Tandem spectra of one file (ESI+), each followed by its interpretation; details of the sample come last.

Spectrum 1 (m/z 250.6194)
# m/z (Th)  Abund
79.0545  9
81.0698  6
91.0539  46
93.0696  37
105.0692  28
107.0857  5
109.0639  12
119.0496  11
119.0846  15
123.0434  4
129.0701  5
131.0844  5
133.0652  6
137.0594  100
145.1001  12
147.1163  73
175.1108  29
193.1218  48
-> No confident formula. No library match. Retention time: 6.0 min.

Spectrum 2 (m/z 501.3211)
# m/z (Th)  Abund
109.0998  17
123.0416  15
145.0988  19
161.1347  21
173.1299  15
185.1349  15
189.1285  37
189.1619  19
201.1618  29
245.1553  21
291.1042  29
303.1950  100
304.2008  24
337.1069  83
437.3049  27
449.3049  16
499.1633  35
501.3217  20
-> Best ion formula, uncertain: C30H45O6+. Retention time: 4.8 min.

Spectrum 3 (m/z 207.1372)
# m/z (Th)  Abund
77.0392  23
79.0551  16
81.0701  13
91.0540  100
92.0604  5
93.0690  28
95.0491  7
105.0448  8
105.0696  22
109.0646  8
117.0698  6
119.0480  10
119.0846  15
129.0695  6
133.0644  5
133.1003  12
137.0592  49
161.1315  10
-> Ion C13H19O2+, likely [M+H]+ of C13H18O2; structure open. (p = 0.84). Retention time: 6.3 min.
Fragment ions: m/z 77.0392 C6H5+; m/z 81.0701 C6H9+; m/z 91.0540 C7H7+; m/z 93.0690 C7H9+; m/z 95.0491 C6H7O+; m/z 105.0696 C8H9+; m/z 109.0646 C7H9O+ loss of C6H10O; m/z 117.0698 C9H9+ loss of C4H10O2; m/z 119.0480 C8H7O+ loss of C5H12O; m/z 119.0846 C9H11+ loss of C4H8O2; m/z 129.0695 C10H9+ loss of C3H10O2; m/z 133.0644 C9H9O+ loss of C4H10O; m/z 133.1003 C10H13+ loss of C3H6O2; m/z 161.1315 C12H17+ loss of CH2O2

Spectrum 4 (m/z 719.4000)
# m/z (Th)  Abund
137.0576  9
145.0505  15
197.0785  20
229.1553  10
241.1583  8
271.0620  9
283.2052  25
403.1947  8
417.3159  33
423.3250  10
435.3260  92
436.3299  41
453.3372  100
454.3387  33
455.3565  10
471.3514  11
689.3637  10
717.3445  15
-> Best ion formula, uncertain: C39H59O12+. Retention time: 5.5 min.

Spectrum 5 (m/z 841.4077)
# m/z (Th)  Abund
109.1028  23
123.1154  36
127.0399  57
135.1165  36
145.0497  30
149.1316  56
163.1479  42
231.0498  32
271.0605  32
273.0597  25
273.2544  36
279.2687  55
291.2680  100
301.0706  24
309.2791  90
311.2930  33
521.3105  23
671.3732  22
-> Low-mass fragments fit 163.1479 C12H19+, 149.1316 C11H17+, 135.1165 C10H15+. No confident formula. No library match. Retention time: 4.9 min.

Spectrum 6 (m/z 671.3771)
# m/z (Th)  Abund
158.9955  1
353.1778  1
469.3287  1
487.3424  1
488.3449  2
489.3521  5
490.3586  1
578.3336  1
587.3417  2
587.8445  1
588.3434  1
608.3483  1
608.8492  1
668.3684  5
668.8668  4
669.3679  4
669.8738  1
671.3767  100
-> Ion formula C36H56NaO10+; adduct and structure open. A better scan would help confirm this. Retention time: 4.9 min.

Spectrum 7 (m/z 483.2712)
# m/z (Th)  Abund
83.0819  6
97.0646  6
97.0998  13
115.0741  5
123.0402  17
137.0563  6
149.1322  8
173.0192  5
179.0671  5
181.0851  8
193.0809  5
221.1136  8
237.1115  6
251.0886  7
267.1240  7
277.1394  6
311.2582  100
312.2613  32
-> Low-mass fragments fit 149.1322 C11H17+, 97.0646 C6H9O+. No confident formula. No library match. Retention time: 6.9 min.

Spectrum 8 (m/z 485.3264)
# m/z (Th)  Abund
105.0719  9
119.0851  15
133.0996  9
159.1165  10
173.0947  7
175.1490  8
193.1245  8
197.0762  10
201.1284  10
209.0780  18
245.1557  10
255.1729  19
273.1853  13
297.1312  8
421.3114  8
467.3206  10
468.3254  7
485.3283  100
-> Losses from the precursor: CH2O2 + H2O to 421.3114. Low-mass fragments fit 159.1165 C12H15+, 119.0851 C9H11+. No confident formula. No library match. Retention time: 5.1 min.

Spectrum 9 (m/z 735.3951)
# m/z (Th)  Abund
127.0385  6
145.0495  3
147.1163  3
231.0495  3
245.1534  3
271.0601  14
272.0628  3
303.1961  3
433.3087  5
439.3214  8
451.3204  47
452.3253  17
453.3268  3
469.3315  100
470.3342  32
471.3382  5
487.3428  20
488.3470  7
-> Ion C39H59O13+, likely [M+H]+ of C39H58O13; structure open. (p = 0.90). Retention time: 4.9 min.
Chance of each structure for C39H58O13 [M+H]+: CC1(C(=O)O)CCC2(C)CCC3(C)C(=CC(=O)C4C5(C)CCC(OC6OC(COC(=O)CC(=O)O)C(O)C(O)C6O)C(C)(CO)C5CCC43C)C2C1 (in silico): 0.14; something else: 0.86
Fragment ions: m/z 127.0385 C6H7O3+; m/z 271.0601 C15H11O5+; m/z 433.3087 C30H41O2+; m/z 451.3204 C30H43O3+; m/z 469.3315 C30H45O4+

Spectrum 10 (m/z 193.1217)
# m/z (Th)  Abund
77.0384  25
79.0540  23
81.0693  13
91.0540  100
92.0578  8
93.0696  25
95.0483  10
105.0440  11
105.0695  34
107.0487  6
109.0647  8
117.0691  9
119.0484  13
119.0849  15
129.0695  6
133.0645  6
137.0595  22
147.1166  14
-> [M+H]+ of C12H16O2; a weak lead is Senkyunolide A, CCCCC1OC(=O)C2=C1CCC=C2 or something close to it. (p = 0.51). Retention time: 6.4 min.
Chance of each structure for C12H16O2 [M+H]+: Senkyunolide A, CCCCC1OC(=O)C2=C1CCC=C2: 0.35; 3-butan-2-yl-4,5-dihydro-3H-2-benzofuran-1-one, CCC(C)C1OC(=O)C2=C1CCC=C2: 0.05; something else: 0.60
Fragment ions: m/z 77.0384 C6H5+; m/z 79.0540 C6H7+; m/z 81.0693 C6H9+; m/z 91.0540 C7H7+; m/z 93.0696 C7H9+; m/z 95.0483 C6H7O+ loss of C6H10O; m/z 105.0695 C8H9+ loss of C4H8O2; m/z 107.0487 C7H7O+ loss of C5H10O; m/z 109.0647 C7H9O+ loss of C5H8O; m/z 117.0691 C9H9+ loss of C3H8O2; m/z 119.0484 C8H7O+ loss of C4H10O; m/z 119.0849 C9H11+ loss of C3H6O2; m/z 129.0695 C10H9+ loss of C2H8O2; m/z 133.0645 C9H9O+ loss of C3H8O; m/z 147.1166 C11H15+ loss of CH2O2

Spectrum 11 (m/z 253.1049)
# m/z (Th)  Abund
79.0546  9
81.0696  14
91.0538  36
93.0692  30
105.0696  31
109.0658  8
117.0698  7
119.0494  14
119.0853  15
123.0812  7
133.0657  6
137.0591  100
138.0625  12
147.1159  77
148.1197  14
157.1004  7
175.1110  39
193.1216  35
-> Low-mass fragments fit 147.1159 C11H15+, 119.0853 C9H11+, 117.0698 C9H9+, 105.0696 C8H9+, 93.0692 C7H9+, 91.0538 C7H7+, 81.0696 C6H9+, 79.0546 C6H7+. Possible markers: 91.0538 (benzyl or tropylium). No confident formula. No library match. Retention time: 6.5 min.

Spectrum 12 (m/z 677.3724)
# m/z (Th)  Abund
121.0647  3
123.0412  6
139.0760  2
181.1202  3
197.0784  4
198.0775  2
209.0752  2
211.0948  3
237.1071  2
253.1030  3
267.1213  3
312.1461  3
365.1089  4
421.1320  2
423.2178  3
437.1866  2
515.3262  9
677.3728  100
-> Low-mass fragments fit 121.0647 C8H9O+. No confident formula. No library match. Retention time: 6.8 min.

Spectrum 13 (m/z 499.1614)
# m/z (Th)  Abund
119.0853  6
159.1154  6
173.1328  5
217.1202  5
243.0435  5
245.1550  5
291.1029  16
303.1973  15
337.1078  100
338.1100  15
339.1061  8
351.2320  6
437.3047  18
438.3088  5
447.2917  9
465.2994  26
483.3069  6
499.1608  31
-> Losses from the precursor: C6H10O5 to 337.1078. Low-mass fragments fit 119.0853 C9H11+. No confident formula. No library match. Retention time: 4.7 min.

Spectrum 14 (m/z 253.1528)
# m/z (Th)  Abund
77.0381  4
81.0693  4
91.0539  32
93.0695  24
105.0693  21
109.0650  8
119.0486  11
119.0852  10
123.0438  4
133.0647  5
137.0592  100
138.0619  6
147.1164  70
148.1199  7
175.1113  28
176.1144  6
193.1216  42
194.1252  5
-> Low-mass fragments fit 147.1164 C11H15+, 119.0852 C9H11+, 105.0693 C8H9+, 93.0695 C7H9+, 91.0539 C7H7+. Possible markers: 91.0539 (benzyl or tropylium). No confident formula. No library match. Retention time: 6.0 min.

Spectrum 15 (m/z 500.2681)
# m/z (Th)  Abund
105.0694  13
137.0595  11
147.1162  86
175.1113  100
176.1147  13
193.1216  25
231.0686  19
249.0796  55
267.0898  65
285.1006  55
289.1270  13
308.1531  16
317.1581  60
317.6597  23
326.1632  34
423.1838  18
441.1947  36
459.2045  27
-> Losses from the precursor: C3H9N to 441.1947. Low-mass fragments fit 147.1162 C11H15+, 105.0694 C8H9+. No confident formula. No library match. Retention time: 5.9 min.

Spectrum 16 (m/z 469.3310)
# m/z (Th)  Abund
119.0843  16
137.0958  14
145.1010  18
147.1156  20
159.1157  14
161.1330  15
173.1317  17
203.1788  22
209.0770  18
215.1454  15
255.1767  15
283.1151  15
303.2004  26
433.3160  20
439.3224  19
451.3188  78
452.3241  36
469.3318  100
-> Ion formula C30H45O4+; adduct and structure open. Retention time: 4.8 min.

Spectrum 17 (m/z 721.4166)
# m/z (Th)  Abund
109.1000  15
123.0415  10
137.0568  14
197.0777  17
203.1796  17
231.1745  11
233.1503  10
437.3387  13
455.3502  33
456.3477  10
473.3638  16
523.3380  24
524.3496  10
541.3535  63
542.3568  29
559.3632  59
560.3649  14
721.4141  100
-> Losses from the precursor: C6H10O5 to 559.3632, C6H12O6 to 541.3535. No confident formula. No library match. Retention time: 5.4 min.

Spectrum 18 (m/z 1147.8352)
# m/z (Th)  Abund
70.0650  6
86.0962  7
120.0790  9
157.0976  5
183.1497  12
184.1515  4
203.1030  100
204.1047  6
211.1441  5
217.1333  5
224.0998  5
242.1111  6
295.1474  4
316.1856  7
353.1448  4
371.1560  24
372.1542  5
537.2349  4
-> Low-mass fragments fit 86.0962 C5H12N+, 70.0650 C4H8N+. No confident formula. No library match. Retention time: 6.0 min.

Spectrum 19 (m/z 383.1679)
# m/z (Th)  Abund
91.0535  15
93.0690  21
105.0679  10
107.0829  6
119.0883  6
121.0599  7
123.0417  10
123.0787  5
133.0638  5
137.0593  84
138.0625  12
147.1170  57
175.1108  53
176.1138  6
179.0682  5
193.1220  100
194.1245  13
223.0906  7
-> Low-mass fragments fit 147.1170 C11H15+, 93.0690 C7H9+, 91.0535 C7H7+. Possible markers: 91.0535 (benzyl or tropylium). No confident formula. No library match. Retention time: 6.1 min.

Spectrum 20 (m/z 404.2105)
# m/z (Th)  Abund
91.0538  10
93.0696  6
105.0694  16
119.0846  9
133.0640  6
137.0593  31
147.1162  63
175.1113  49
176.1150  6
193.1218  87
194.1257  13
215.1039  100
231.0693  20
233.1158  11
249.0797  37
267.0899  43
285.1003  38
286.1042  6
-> Low-mass fragments fit 147.1162 C11H15+, 119.0846 C9H11+, 105.0694 C8H9+, 93.0696 C7H9+, 91.0538 C7H7+. No confident formula. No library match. Retention time: 5.9 min.

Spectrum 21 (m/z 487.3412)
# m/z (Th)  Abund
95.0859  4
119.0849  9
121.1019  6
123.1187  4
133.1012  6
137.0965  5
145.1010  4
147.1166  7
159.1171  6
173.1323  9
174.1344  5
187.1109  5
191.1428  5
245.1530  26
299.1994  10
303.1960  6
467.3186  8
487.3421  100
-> Ion C30H47O5+, likely [M+H]+ of C30H46O5; structure open. (p = 0.84). Retention time: 4.8 min.
Chance of each structure: Arjungenin, CC1(C)CCC2(C(=O)O)CCC3(C)C(=CCC4C5(C)CC(O)C(O)C(C)(CO)C5CCC43C)C2C1O as [M+H-H2O]+: 0.05; CC1(C(=O)O)CCC2(C)CCC3(C)C(=CC(=O)C4C5(C)CC(O)C(O)C(C)(C)C5CCC43C)C2C1 as [M+H]+: 0.04; CC1(C(=O)O)CCC2(C)CCC3(C)C(=CC(=O)C4C5(C)CCC(O)(O)C(C)(C)C5CCC43C)C2C1 as [M+H]+: 0.03; something else: 0.88
Fragment ions: m/z 95.0859 C7H11+; m/z 119.0849 C9H11+; m/z 133.1012 C10H13+; m/z 137.0965 C9H13O+; m/z 145.1010 C11H13+; m/z 147.1166 C11H15+; m/z 159.1171 C12H15+; m/z 173.1323 C13H17+; m/z 187.1109 C13H15O+; m/z 191.1428 C13H19O+; m/z 245.1530 C16H21O2+; m/z 299.1994 C20H27O2+; m/z 487.3421 C30H47O5+ precursor

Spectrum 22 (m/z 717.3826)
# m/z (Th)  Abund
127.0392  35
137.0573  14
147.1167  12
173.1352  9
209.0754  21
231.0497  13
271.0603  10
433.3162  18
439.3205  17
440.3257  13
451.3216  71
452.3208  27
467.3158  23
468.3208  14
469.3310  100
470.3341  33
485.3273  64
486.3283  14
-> Low-mass fragments fit 147.1167 C11H15+, 127.0392 C6H7O3+. No confident formula. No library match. Retention time: 5.1 min.

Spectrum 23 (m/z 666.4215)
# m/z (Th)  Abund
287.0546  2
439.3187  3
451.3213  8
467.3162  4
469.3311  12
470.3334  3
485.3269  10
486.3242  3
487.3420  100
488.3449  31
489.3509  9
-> Ion C36H60NO10+, likely [M+NH4]+ of C36H56O10; structure open. This ion alone may not settle the call. (p = 0.76). Retention time: 4.9 min.
Fragment ions: m/z 469.3311 C30H45O4+; m/z 487.3420 C30H47O5+

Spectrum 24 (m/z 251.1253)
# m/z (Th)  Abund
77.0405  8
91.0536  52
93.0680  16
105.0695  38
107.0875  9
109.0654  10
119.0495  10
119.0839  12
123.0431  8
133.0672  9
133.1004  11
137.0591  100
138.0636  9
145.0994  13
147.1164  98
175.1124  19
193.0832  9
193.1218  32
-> Losses from the precursor: C5H8O4 to 119.0839. Low-mass fragments fit 133.1004 C10H13+, 91.0536 C7H7+. Possible markers: 91.0536 (benzyl or tropylium). Formula candidates: C12H18F3O2+ (score 0.09, explains 61%). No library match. Retention time: 6.8 min.

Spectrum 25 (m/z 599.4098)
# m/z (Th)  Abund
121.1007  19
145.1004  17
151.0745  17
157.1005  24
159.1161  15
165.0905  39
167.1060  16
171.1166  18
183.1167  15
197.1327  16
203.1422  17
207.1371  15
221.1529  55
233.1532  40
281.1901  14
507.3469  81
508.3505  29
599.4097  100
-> Best ion formula, uncertain: C40H55O4+. (p = 0.79). Retention time: 6.9 min.
Fragment ions: m/z 121.1007 C9H13+; m/z 145.1004 C11H13+; m/z 151.0745 C9H11O2+; m/z 157.1005 C12H13+; m/z 159.1161 C12H15+; m/z 165.0905 C10H13O2+; m/z 167.1060 C10H15O2+; m/z 171.1166 C13H15+; m/z 183.1167 C14H15+; m/z 197.1327 C15H17+; m/z 203.1422 C14H19O+; m/z 207.1371 C13H19O2+; m/z 221.1529 C14H21O2+; m/z 233.1532 C15H21O2+; m/z 281.1901 C20H25O+; m/z 507.3469 C33H47O4+ loss of C7H8; m/z 599.4097 C40H55O4+ precursor

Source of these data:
Source given for the study: Homo sapiens
Mass spectrometer: maXis
Preparation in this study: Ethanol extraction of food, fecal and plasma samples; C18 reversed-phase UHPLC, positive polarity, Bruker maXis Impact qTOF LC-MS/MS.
Material: celery
Extract: ethanol
Method: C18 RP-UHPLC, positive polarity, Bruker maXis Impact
Data set: CIAO C18-LC-MS/MS Positive Polarity
Tags: fecal, plasma, food
